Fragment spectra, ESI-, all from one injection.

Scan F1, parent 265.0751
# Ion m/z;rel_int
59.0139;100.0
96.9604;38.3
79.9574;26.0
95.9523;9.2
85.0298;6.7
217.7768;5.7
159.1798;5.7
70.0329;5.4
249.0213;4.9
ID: Best ion formula, uncertain: C10H17O6S-. This scan alone may not settle the call. Confidence 0.89. Observed at 1.7 min. Collision energy 77.
Peaks:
  59.0139 C2H3O2-
  85.0298 C4H5O2-
  96.9604 HO4S-

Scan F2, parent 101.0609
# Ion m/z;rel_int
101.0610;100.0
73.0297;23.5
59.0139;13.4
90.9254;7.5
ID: C5H9O2-; most likely C5H10O2 as [M-H]-. No structure assigned. Confidence 0.89. Observed at 1.7 min. Collision energy 77.
Ranked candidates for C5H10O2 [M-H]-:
  2-methylcyclobutane-1,1-diol, CC1CCC1(O)O: 43%
  Ethyl propionate, CCOC(=O)CC: 12%
  Butyl formate, CCCCOC=O: 4%
  not listed: 41%
Peaks:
  59.0139 C2H3O2- (C3H6 lost)
  73.0297 C3H5O2- (C2H4 lost)
  101.0610 C5H9O2- precursor

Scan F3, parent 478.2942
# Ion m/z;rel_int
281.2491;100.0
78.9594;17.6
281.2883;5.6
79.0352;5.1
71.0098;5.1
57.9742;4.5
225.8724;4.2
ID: Likely the lipid LPE 18:1 (C23H46NO7P, [M-H]-). Confidence 0.82. Observed at 1.7 min. Collision energy 77.
Peaks:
  78.9594 O3P-
  281.2491 C18H33O2-

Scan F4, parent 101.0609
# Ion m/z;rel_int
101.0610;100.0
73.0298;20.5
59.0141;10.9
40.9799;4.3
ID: C5H9O2-; most likely C5H10O2 as [M-H]-. No structure assigned. Confidence 0.89. Observed at 1.7 min. Collision energy 77.
Ranked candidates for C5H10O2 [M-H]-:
  2-methylcyclobutane-1,1-diol, CC1CCC1(O)O: 46%
  Ethyl propionate, CCOC(=O)CC: 10%
  1-hydroperoxy-3-methylbut-2-ene, CC(C)=CCOO: 4%
  not listed: 40%
Peaks:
  59.0141 C2H3O2- (C3H6 lost)
  73.0298 C3H5O2- (C2H4 lost)
  101.0610 C5H9O2- precursor

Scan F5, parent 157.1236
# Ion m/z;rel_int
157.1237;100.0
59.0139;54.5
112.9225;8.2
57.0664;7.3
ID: C9H17O2-; most likely C9H18O2 as [M-H]-. No structure assigned. Confidence 0.82. Observed at 1.7 min. Collision energy 77.
Ranked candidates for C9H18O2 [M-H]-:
  Heptyl acetate, CCCCCCCOC(C)=O: 28%
  not listed: 72%
Peaks:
  59.0139 C2H3O2- (C7H14 lost)
  157.1237 C9H17O2- precursor

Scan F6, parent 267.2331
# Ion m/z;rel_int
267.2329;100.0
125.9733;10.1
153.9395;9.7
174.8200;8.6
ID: Best ion formula, uncertain: C17H31O2-. May be an in-source fragment. Observed at 1.7 min. Collision energy 77.

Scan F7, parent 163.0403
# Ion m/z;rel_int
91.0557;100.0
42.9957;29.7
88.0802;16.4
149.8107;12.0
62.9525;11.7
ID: C9H7O3-; most likely C9H8O3 as [M-H]-. No structure assigned. Confidence 0.83. Observed at 1.7 min. Collision energy 77.
Ranked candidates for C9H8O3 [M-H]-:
  Phenylpyruvic acid, O=C(O)C(=O)Cc1ccccc1: 16%
  4-oxatricyclo[5.2.1.02,6]dec-1-ene-3,5-dione, O=C1OC(=O)C2C1=C1CCC2C1: 7%
  not listed: 77%
Peaks:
  91.0557 C7H7- (C2O3 lost)

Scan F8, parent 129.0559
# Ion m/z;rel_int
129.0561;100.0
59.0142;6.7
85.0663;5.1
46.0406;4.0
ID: C6H9O3-; most likely C6H10O3 as [M-H]-. No structure assigned. Confidence 0.85. Observed at 1.7 min. Collision energy 77.
Ranked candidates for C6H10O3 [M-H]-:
  3-hydroxyhex-2-enoic acid, CCCC(O)=CC(=O)O: 28%
  hex-5-eneperoxoic acid, C=CCCCC(=O)OO: 10%
  3,4-dihydroxy-2,2-dimethylcyclobutan-1-one, CC1(C)C(=O)C(O)C1O: 10%
  3-Methyl-4-oxopentanoic acid, CC(=O)C(C)CC(=O)O: 4%
  not listed: 48%
Peaks:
  59.0142 C2H3O2- (C4H6O lost)
  85.0663 C5H9O- (CO2 lost)
  129.0561 C6H9O3- precursor

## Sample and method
Source: Escherichia coli
Acquired on: Thermo Orbitrap Exploris 240
Preparation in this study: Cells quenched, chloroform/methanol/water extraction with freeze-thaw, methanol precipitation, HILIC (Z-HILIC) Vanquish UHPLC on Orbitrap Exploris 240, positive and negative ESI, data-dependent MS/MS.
Time: 4 h
Material: bacterial cell pellet
Treatment: untreated growth control
Strain: clinical isolate
Title: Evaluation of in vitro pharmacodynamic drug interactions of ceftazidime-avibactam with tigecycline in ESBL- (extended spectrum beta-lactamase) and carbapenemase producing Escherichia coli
